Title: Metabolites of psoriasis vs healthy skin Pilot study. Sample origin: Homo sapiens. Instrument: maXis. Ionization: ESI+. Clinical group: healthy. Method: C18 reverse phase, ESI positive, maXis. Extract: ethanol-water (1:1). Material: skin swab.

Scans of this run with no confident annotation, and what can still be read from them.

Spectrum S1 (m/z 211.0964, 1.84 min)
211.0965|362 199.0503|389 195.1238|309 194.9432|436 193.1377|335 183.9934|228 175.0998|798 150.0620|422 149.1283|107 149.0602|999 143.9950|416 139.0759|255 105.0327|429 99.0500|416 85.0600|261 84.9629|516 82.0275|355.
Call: Best ion formula, uncertain: C11H15O4+. Much of the strong signal is not assigned to this ion.

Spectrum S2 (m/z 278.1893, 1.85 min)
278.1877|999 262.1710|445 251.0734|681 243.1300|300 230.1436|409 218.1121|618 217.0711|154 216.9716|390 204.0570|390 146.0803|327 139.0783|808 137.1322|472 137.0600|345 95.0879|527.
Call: Fragments with one fitting formula: 137.1322 C10H17+. Formula: undetermined. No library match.

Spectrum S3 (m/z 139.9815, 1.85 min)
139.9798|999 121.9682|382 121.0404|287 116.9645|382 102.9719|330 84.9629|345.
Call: Reads as inorganic or metal-containing ion.

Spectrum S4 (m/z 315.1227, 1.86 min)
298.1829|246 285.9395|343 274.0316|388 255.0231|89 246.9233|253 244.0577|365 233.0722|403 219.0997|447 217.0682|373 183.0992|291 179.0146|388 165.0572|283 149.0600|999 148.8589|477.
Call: Best ion formula, uncertain: C18H19O5+. Another ion of the same compound would help confirm this. Much of the strong signal is not assigned to this ion.

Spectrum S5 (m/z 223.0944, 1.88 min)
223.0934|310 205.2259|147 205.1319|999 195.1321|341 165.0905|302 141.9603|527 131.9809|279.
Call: Best ion formula, uncertain: C10H16NaO4+. Another ion of the same compound would help confirm this. Much of the strong signal is not assigned to this ion.

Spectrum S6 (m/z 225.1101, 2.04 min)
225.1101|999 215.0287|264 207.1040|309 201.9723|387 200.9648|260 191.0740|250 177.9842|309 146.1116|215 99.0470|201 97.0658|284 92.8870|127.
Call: Best ion formula, uncertain: C10H18NaO4+. The call may need more than this one scan. Much of the strong signal is not assigned to this ion.

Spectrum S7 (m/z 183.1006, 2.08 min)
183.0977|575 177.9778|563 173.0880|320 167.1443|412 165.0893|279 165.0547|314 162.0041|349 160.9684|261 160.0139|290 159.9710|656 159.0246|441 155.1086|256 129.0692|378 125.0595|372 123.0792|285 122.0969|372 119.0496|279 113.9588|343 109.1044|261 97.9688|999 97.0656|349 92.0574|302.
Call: Neutral losses: H2O to 165.0893, 3 H2O to 129.0692, C2H4O2 to 123.0792. Fragments with one fitting formula: 125.0595 C7H9O2+, 122.0969 C8H12N+. Formula: undetermined. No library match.

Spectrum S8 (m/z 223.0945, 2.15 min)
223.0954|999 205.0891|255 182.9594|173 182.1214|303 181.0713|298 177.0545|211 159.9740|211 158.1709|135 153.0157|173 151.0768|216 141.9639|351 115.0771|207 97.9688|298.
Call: The ion is C10H16NaO4+. Another ion of the same compound would help confirm this. Much of the strong signal is not assigned to this ion.

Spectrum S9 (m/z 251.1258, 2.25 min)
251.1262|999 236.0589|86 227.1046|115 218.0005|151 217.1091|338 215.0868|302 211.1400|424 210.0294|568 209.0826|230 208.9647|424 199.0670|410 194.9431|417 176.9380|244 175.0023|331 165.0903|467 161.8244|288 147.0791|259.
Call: Best ion formula, uncertain: C12H20NaO4+. This scan alone may not settle the call. Much of the strong signal is not assigned to this ion.

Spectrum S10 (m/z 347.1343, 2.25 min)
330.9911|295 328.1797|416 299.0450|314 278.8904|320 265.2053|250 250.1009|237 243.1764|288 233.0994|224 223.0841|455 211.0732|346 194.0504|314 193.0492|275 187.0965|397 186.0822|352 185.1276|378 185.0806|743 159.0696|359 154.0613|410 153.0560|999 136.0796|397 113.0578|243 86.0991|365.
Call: The ion is C15H23O9+. This scan alone may not settle the call. Much of the strong signal is not assigned to this ion.

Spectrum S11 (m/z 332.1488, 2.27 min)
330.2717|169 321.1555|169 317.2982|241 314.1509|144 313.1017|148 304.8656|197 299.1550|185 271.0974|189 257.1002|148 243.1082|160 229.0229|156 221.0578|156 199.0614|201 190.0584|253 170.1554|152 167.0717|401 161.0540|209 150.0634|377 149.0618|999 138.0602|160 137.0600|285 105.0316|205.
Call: Best ion formula, uncertain: C18H22NO5+. This scan alone may not settle the call. Much of the strong signal is not assigned to this ion.

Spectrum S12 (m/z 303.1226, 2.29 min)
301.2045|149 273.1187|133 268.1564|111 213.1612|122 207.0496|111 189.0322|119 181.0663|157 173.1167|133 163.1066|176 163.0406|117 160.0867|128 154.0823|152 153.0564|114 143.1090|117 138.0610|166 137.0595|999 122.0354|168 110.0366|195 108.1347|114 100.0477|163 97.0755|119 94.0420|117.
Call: C17H19O5+; most likely C17H18O5 as [M+H]+. No structure assigned.

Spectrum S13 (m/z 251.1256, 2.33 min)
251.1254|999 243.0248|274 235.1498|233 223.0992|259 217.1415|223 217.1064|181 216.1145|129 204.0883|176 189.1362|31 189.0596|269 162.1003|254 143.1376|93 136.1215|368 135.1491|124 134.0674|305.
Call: Best ion formula, uncertain: C12H20NaO4+. This scan alone may not settle the call. Much of the strong signal is not assigned to this ion.

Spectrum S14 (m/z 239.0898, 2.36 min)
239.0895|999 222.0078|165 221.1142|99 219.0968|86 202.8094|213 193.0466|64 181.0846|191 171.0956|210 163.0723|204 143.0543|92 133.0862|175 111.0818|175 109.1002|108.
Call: Best ion formula, uncertain: C10H16NaO5+. Another ion of the same compound would help confirm this.

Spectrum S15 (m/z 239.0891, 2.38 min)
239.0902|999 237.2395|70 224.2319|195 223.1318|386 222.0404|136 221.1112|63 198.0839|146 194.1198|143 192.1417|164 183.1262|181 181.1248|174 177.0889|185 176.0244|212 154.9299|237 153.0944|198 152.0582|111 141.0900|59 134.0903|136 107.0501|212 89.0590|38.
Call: Best ion formula, uncertain: C10H16NaO5+. Another ion of the same compound would help confirm this. Much of the strong signal is not assigned to this ion.
